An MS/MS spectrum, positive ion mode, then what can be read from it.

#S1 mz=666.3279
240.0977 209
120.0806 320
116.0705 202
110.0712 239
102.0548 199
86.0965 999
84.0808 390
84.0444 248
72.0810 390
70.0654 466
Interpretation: Low-mass fragments fit 120.0806 C8H10N+, 116.0705 C5H10NO2+, 102.0548 C4H8NO2+, 86.0965 C5H12N+, 84.0808 C5H10N+, 84.0444 C4H6NO+, 72.0810 C4H10N+, 70.0654 C4H8N+. Commonly read as 120.0806 (phenylalanine immonium), 86.0965 (leucine or isoleucine immonium), 84.0808 (lysine or pipecolate immonium), though other structures fit. Formula: undetermined. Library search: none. Retention time: 2.5 min.

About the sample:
Organism or sample type: Mus musculus
Acquired on: Q Exactive
Method: C18 UHPLC, Q Exactive, positive mode
Material: feces
Strain: C57BL/6N
Title: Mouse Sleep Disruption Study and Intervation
